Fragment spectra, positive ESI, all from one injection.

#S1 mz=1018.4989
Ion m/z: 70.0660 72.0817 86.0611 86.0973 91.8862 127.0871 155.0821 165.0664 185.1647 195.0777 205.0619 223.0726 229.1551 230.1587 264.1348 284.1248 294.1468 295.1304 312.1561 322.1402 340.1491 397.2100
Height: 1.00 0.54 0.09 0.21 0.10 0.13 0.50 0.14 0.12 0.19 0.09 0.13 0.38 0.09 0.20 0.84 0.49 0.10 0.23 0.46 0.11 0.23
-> By mass alone: 155.0821 C7H11N2O2+, 127.0871 C6H11N2O+, 86.0973 C5H12N+, 70.0660 C4H8N+. Possible markers: 86.0973 (leucine or isoleucine immonium), 70.0660 (proline immonium). RT = 4.3 min

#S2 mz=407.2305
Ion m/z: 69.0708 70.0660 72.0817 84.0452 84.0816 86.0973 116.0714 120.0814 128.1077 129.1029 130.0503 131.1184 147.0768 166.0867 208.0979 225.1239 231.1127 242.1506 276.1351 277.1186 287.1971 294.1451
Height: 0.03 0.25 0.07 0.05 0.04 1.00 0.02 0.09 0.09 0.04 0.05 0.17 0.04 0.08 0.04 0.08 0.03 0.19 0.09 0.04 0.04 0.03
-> Fragments: 242.1506 C11H20N3O3+, 86.0973 C5H12N+, 70.0660 C4H8N+. [M+H]+ of C20H30N4O5; a weak lead is Leu-Gln-Phe, CC(C)CC(N)C(=O)NC(CCC(N)=O)C(=O)NC(Cc1ccccc1)C(=O)O or something close to it. Estimated probability 0.52. RT = 4.3 min.
Ranked candidates for C20H30N4O5 [M+H]+: Ile-Gln-Phe, CCC(C)C(N)C(=O)NC(CCC(N)=O)C(=O)NC(Cc1ccccc1)C(=O)O (30%); Leu-Gln-Phe, CC(C)CC(N)C(=O)NC(CCC(N)=O)C(=O)NC(Cc1ccccc1)C(=O)O (11%); not listed (59%)

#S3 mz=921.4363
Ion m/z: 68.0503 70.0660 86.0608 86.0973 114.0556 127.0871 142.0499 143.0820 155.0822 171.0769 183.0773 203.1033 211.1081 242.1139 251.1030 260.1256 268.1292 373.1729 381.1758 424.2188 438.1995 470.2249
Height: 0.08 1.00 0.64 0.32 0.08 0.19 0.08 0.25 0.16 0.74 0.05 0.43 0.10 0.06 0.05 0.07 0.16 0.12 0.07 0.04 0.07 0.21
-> By mass alone: 171.0769 C7H11N2O3+, 155.0822 C7H11N2O2+, 143.0820 C6H11N2O2+, 142.0499 C6H8NO3+, 127.0871 C6H11N2O+, 114.0556 C5H8NO2+, 86.0973 C5H12N+, 86.0608 C4H8NO+. Possible markers: 86.0973 (leucine or isoleucine immonium). RT = 4.5 min

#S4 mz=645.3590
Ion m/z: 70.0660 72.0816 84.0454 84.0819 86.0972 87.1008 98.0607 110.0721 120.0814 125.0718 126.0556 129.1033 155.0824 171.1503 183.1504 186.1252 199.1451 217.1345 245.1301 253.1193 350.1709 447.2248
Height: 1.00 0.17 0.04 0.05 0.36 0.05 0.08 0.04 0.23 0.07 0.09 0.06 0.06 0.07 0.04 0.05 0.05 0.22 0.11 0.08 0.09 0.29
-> By mass alone: 171.1503 C9H19N2O+, 155.0824 C7H11N2O2+, 126.0556 C6H8NO2+, 125.0718 C6H9N2O+, 120.0814 C8H10N+, 98.0607 C5H8NO+, 86.0972 C5H12N+, 72.0816 C4H10N+. Possible markers: 120.0814 (phenylalanine immonium), 86.0972 (leucine or isoleucine immonium). RT = 4.7 min

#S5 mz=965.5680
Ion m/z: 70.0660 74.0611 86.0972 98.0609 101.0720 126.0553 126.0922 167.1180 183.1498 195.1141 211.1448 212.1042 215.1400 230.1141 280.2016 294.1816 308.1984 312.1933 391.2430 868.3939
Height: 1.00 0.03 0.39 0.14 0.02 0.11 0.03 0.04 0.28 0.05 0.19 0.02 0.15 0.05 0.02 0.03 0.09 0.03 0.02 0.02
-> Main product ions: 211.1448 C11H19N2O2+, 183.1498 C10H19N2O+, 86.0972 C5H12N+, 70.0660 C4H8N+. Ion formula probably C45H77N10O13+. Estimated probability 0.61. RT = 5.3 min.
Ranked candidates for C45H76N10O13 [M+H]+: CCC(C)C(N)C(=O)N1CCCC1C(=O)N1CCCC1C(=O)NC(CC(C)C)C(=O)NC(C(=O)NC(CCC(N)=O)C(=O)NC(C(=O)N1CCCC1C(=O)NC(C(=O)O)C(C)C)C(C)O)C(C)O (12%); not listed (88%)

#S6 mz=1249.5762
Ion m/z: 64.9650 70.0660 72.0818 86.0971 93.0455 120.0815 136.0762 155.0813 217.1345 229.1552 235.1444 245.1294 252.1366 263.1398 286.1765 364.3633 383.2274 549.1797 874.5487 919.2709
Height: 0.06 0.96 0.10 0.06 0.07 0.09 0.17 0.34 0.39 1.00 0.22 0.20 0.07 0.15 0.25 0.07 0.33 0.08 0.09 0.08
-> By mass alone: 136.0762 C8H10NO+, 120.0815 C8H10N+, 93.0455 C5H5N2+, 86.0971 C5H12N+. Possible markers: 136.0762 (tyrosine immonium). RT = 6.4 min

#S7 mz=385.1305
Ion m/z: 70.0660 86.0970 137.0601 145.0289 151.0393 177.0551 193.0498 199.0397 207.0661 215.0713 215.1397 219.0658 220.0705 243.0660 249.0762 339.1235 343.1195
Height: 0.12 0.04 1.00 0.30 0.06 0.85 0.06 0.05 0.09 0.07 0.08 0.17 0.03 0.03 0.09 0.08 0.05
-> By mass alone: 70.0660 C4H8N+. RT = 7.5 min

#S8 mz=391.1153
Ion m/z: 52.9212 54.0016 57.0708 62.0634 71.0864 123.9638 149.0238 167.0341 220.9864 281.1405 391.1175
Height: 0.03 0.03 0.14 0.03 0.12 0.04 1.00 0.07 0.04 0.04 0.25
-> Assigned ions: 149.0238 C8H5O3+, 57.0708 C4H9+. Ion C21H20NaO6+, likely [M+Na]+ of C21H20O6; structure open. Estimated probability 0.90. RT = 10.4 min.
Ranked candidates for C21H20O6 [M+Na]+: curcumin, COc1cc(C=CC(=O)CC(=O)C=Cc2ccc(O)c(OC)c2)ccc1O (18%); not listed (82%)

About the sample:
Acquired on: Q Exactive
Extract: methanol-water 1:1
Treatment: chemical mixture added
Method: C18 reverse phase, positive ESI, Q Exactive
Run type: medium control
Time: 6 h
Study: Human Gut Bacteria Pilot Biotransformation.
Tags: biotransformation, hamburger
Repository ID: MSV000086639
